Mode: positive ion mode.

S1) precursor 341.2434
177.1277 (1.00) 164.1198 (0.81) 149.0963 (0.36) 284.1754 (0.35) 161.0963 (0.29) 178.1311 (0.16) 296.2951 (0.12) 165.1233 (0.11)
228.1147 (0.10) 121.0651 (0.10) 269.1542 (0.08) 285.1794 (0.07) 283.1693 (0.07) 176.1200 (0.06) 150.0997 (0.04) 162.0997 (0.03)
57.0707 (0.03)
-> By mass alone: 121.0651 C8H9O+. Ranked ion formulas (unconfirmed): C18H33N2O4+, score 0.44. Observed at 5.5 min.

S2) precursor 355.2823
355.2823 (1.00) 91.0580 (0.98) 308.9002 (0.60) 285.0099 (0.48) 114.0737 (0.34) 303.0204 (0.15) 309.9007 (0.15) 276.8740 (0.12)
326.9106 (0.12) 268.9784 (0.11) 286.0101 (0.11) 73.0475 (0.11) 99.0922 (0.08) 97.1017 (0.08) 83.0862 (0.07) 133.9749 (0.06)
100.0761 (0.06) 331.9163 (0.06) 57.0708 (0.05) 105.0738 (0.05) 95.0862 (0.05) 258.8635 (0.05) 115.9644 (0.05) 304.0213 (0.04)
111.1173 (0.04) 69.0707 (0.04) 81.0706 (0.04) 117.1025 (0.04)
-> By mass alone: 100.0761 C5H10NO+, 99.0922 C5H11N2+, 97.1017 C7H13+, 83.0862 C6H11+, 57.0708 C4H9+. Observed at 5.5 min.

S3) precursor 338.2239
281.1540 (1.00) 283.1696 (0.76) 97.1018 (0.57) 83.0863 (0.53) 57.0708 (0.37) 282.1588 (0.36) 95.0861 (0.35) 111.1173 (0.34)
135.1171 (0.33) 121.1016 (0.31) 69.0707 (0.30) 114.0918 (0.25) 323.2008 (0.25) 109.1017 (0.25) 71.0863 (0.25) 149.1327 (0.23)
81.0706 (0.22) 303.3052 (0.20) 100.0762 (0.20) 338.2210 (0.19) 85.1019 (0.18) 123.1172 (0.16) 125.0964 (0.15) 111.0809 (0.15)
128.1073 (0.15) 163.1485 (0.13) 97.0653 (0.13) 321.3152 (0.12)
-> By mass alone: 135.1171 C10H15+, 121.1016 C9H13+, 111.1173 C8H15+, 97.1018 C7H13+, 95.0861 C7H11+, 83.0863 C6H11+, 69.0707 C5H9+, 57.0708 C4H9+. Ranked ion formulas (unconfirmed): C19H33NO2P+, score 0.38; C21H28N3O+, score 0.19. Observed at 5.5 min.

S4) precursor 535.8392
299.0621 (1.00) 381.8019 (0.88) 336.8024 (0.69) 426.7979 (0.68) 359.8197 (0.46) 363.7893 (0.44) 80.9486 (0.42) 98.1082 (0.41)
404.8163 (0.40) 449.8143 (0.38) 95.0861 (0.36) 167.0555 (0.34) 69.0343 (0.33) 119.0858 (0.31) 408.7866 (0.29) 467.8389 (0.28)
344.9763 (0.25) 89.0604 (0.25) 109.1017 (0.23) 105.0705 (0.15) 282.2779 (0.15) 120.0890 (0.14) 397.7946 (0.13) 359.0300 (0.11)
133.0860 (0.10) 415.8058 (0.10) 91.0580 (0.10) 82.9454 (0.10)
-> Reads as inorganic or metal-containing ion. Observed at 5.4 min.

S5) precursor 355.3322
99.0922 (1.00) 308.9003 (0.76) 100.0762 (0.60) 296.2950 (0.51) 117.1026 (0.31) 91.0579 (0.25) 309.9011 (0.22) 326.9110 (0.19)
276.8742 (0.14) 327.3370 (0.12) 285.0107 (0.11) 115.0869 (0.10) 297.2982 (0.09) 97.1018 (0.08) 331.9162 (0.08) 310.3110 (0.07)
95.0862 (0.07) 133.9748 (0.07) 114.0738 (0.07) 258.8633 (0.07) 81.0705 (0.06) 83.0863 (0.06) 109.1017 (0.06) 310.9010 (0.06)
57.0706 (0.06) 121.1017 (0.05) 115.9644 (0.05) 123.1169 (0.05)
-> Precursor loses CO to 327.3370. Main product ions: 296.2950 C19H38NO+, 100.0762 C5H10NO+, 99.0922 C5H11N2+. [M+H]+ of C21H42N2O2; a weak lead is N-[5-(ethylamino)-5-oxopentyl]tetradecanamide, CCCCCCCCCCCCCC(=O)NCCCCC(=O)NCC or something close to it. Observed at 5.4 min.

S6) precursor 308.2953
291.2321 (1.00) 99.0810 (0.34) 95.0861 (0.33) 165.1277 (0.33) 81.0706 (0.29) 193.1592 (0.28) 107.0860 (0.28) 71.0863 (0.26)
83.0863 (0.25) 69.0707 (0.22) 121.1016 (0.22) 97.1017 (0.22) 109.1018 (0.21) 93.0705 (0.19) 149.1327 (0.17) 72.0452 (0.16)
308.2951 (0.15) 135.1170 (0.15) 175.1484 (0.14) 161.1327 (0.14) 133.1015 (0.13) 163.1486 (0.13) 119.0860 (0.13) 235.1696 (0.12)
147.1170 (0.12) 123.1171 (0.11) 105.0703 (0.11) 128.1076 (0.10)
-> Ion formula probably C20H38NO+. A better scan would help confirm this. Observed at 5.6 min.

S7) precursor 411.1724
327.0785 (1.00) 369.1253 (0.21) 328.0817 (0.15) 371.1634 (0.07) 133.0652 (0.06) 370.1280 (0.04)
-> Precursor loses C3H6 to 369.1253. Main product ions: 369.1253 C21H22O4P+, 327.0785 C18H16O4P+, 133.0652 C9H9O+. Ion C24H28O4P+, likely [M+H]+ of C24H27O4P; structure open. Class: Organic phosphoric acids and derivatives. Observed at 5.5 min.
Structure candidates for C24H27O4P [M+H]+, most likely first: Bis(2-isopropylphenyl) phenyl phosphate, CC(C)c1ccccc1OP(=O)(Oc1ccccc1)Oc1ccccc1C(C)C (0.18); something else (0.82)

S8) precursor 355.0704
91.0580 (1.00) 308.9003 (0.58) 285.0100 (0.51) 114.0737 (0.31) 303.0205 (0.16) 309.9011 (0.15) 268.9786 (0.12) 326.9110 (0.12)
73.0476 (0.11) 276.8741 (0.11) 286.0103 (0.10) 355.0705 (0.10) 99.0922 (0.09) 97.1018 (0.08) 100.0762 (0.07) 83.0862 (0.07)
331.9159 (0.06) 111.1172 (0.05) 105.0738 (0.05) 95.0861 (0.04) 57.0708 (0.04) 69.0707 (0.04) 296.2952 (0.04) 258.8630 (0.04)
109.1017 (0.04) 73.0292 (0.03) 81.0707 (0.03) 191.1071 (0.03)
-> By mass alone: 111.1172 C8H15+, 100.0762 C5H10NO+, 99.0922 C5H11N2+, 97.1018 C7H13+, 83.0862 C6H11+. Observed at 5.5 min.

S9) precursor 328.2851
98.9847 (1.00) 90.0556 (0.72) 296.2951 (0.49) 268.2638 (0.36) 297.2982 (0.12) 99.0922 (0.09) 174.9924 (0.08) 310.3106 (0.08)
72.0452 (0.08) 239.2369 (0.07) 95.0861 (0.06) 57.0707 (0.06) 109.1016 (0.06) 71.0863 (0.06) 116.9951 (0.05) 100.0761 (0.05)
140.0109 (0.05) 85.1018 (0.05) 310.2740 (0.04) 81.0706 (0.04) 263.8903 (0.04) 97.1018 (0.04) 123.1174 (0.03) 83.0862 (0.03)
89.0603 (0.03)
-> Precursor loses C2H4O2 to 268.2638. Main product ions: 268.2638 C17H34NO+, 90.0556 C3H8NO2+, 72.0452 C3H6NO+. Ion C19H38NO3+, likely [M+H]+ of C19H37NO3; structure open. Observed at 5.3 min.

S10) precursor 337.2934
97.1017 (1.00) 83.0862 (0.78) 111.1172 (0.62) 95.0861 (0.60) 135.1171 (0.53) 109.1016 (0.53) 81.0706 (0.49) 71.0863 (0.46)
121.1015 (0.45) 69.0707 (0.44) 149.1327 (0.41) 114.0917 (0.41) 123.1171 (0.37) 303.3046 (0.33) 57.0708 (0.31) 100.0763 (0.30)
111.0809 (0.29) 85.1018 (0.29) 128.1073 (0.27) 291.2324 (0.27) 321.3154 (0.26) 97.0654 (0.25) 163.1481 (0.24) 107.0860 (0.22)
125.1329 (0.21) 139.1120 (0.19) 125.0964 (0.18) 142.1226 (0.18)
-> By mass alone: 135.1171 C10H15+, 111.1172 C8H15+, 109.1016 C8H13+, 97.1017 C7H13+, 95.0861 C7H11+, 83.0862 C6H11+, 81.0706 C6H9+, 71.0863 C5H11+. Observed at 5.4 min.

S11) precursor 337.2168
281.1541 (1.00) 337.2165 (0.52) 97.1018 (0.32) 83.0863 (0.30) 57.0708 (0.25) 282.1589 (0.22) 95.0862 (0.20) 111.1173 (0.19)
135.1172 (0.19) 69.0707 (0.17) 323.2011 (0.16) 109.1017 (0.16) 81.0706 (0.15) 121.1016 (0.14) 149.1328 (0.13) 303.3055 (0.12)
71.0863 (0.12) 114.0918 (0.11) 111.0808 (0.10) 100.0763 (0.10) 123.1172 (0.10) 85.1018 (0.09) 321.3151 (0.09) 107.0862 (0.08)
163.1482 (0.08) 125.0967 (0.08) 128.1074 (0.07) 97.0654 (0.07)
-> Precursor loses C4H8 to 281.1541. By mass alone: 135.1172 C10H15+, 111.1173 C8H15+, 109.1017 C8H13+, 97.1018 C7H13+, 95.0862 C7H11+, 83.0863 C6H11+, 69.0707 C5H9+, 57.0708 C4H9+. Observed at 5.5 min.

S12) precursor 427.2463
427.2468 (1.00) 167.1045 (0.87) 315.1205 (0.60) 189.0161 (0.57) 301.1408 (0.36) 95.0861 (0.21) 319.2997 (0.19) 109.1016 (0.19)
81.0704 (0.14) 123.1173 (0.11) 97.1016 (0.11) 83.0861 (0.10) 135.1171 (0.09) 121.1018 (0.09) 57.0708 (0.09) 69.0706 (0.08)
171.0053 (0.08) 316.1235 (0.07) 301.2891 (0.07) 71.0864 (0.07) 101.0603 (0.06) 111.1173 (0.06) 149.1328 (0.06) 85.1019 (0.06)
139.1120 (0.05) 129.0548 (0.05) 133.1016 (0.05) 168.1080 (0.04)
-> Peaks explained: 315.1205 C16H20NaO5+, 301.1408 C16H22NaO4+, 189.0161 C8H6NaO4+, 167.1045 C8H16NaO2+, 109.1016 C8H13+, 95.0861 C7H11+. Ion C24H36NaO5+, likely [M+Na]+ of C24H36O5; structure open. Observed at 5.4 min.
Structure candidates for C24H36O5 [M+Na]+, most likely first: CCCCC(CC)COC(=O)c1ccccc1C(=O)OCC(CC)CCC(C)=O (in silico) (0.08); 2-O-octanoyl 1-O-octyl benzene-1,2-dicarboxylate, CCCCCCCCOC(=O)c1ccccc1C(=O)OC(=O)CCCCCCC (0.05); something else (0.87)

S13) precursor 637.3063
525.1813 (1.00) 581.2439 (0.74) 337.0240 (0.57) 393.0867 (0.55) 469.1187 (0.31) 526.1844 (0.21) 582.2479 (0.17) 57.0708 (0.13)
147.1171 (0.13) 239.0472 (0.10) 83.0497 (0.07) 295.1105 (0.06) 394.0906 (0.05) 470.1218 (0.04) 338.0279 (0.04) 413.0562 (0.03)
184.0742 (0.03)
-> Precursor loses C4H8 to 581.2439. Fragments: 581.2439 C29H43O8P2+, 525.1813 C25H35O8P2+, 469.1187 C21H27O8P2+, 393.0867 C15H23O8P2+, 337.0240 C11H15O8P2+, 57.0708 C4H9+. Ion formula probably C33H51O8P2+. Observed at 5.4 min.
Structure candidates for C33H50O8P2 [M+H]+, most likely first: CC(C)(C)c1ccc(OP2(=O)OCC3(CO2)COP(=O)(Oc2ccc(C(C)(C)C)cc2C(C)(C)C)OC3)c(C(C)(C)C)c1 (0.47); something else (0.53)

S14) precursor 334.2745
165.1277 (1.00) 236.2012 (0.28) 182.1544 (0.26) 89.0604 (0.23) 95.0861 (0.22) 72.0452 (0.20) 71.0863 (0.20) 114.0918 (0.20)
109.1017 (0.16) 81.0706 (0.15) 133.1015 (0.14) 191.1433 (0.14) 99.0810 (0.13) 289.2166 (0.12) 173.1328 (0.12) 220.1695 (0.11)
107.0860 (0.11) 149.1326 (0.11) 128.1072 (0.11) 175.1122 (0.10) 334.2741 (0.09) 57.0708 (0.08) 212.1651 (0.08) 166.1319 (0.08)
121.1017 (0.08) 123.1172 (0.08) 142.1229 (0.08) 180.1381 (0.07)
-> Precursor loses C2H7N to 289.2166. Ion formula probably C21H36NO2+. A better scan would help confirm this. Observed at 5.4 min.

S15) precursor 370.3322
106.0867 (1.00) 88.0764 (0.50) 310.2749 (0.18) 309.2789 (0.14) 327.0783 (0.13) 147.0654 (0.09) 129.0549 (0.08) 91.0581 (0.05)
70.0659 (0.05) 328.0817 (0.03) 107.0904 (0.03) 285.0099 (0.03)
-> Assigned ions: 310.2749 C19H36NO2+, 309.2789 C20H37O2+, 106.0867 C4H12NO2+, 88.0764 C4H10NO+. Probably FA 18:1 amide of diethanolamine, C22H43NO3, as [M+H]+. Observed at 5.4 min.

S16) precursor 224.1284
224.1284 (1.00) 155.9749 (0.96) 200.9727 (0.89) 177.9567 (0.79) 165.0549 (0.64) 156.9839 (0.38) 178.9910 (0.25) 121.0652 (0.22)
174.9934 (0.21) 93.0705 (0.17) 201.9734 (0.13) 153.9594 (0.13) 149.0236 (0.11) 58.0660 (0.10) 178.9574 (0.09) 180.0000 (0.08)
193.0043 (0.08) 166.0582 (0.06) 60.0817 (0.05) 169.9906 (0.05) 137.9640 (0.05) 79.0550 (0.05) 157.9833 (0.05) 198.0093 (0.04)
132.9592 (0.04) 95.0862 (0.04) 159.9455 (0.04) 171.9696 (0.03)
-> Precursor loses C3H9N to 165.0549. Assigned ions: 165.0549 C9H9O3+, 121.0652 C8H9O+, 93.0705 C7H9+, 58.0660 C3H8N+. Ion formula probably C12H18NO3+. Some main peaks are unassigned, so the spectrum may be mixed. Observed at 5.4 min.

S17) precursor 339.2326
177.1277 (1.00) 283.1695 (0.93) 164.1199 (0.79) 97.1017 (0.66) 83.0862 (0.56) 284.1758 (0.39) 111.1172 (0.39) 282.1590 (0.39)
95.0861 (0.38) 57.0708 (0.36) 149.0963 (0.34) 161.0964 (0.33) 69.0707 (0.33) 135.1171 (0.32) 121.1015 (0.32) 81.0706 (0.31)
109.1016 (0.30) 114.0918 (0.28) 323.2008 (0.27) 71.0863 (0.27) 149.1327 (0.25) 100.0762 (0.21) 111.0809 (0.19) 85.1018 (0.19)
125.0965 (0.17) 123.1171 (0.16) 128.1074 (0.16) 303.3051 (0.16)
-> By mass alone: 135.1171 C10H15+, 121.1015 C9H13+, 111.1172 C8H15+, 97.1017 C7H13+, 95.0861 C7H11+, 83.0862 C6H11+, 69.0707 C5H9+, 57.0708 C4H9+. Observed at 5.5 min.

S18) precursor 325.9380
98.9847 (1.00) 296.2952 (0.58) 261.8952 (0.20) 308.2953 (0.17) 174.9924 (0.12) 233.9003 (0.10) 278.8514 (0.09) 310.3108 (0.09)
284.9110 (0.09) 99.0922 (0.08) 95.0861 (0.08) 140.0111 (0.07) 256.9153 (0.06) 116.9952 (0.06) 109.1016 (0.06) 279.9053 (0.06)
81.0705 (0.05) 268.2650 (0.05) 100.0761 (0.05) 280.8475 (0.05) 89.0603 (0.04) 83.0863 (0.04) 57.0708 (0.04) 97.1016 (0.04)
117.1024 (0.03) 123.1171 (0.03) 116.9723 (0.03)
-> Reads as inorganic or metal-containing ion. Observed at 5.3 min.

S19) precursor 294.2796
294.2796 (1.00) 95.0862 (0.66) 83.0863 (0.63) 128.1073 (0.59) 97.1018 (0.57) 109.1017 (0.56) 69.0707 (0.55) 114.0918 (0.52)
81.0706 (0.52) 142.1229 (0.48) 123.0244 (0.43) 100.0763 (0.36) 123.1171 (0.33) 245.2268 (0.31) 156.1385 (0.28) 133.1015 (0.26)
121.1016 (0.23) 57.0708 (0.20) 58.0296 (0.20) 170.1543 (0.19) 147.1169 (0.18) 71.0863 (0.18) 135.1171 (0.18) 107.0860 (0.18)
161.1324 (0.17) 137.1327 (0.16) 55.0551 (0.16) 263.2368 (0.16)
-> Fragment formulas: 128.1073 C7H14NO+, 109.1017 C8H13+, 97.1018 C7H13+, 95.0862 C7H11+, 83.0863 C6H11+, 69.0707 C5H9+. A weak lead: FA 18:2 amide of methylamine, C19H35NO, [M+H]+. Observed at 5.3 min.

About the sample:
MS platform: Q Exactive Plus
Study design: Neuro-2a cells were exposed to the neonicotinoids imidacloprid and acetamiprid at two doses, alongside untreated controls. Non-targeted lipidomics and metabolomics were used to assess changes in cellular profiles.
Run type: pooled QC
Project: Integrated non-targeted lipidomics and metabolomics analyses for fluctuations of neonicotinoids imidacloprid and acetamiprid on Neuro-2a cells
